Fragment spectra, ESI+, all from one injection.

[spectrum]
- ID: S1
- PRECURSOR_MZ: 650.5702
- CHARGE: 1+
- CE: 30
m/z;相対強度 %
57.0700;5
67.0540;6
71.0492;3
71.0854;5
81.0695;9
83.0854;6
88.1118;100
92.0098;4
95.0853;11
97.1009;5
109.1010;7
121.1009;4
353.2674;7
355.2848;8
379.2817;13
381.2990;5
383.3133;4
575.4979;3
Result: Ion formula probably C40H76NO5+. This spectrum alone may not be enough to confirm it. (p = 0.65). RT 1290 s.
Fragment ions: 57.0700 C4H9+ | 67.0540 C5H7+ | 71.0854 C5H11+ | 81.0695 C6H9+ | 83.0854 C6H11+ | 95.0853 C7H11+ | 97.1009 C7H13+ | 109.1010 C8H13+ | 121.1009 C9H13+ | 353.2674 C21H37O4+ | 381.2990 C23H41O4+

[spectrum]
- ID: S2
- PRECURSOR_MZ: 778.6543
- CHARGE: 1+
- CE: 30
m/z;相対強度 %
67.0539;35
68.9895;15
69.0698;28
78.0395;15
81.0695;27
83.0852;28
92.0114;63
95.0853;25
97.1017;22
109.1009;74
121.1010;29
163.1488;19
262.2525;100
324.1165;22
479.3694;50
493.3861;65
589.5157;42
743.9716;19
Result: By mass alone: 121.1010 C9H13+, 109.1009 C8H13+, 95.0853 C7H11+, 83.0852 C6H11+, 81.0695 C6H9+, 69.0698 C5H9+, 67.0539 C5H7+. Formula: undetermined. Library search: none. RT 1297 s.

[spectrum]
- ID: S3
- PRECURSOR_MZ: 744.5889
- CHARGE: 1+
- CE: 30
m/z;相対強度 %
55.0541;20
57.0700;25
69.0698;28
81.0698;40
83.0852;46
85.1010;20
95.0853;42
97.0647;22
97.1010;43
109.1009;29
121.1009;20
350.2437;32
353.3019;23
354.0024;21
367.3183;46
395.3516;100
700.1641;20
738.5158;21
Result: Ion formula probably C42H83NO7P+. Likely class: Glycerophospholipids. (p = 0.81). RT 1304 s.
Fragment ions: 55.0541 C4H7+ | 57.0700 C4H9+ | 69.0698 C5H9+ | 81.0698 C6H9+ | 83.0852 C6H11+ | 85.1010 C6H13+ | 95.0853 C7H11+ | 97.0647 C6H9O+ | 97.1010 C7H13+ | 109.1009 C8H13+ | 121.1009 C9H13+ | 350.2437 C17H37NO4P+ | 395.3516 C25H47O3+

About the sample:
Source: Mus musculus
MS platform: Thermo Q Exactive Orbitrap
Treatment: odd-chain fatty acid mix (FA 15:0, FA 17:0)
Genotype: wild type
Dose: 100 uM
Material: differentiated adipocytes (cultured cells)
Time: 96 h
Strain: 3T3-L1
Project: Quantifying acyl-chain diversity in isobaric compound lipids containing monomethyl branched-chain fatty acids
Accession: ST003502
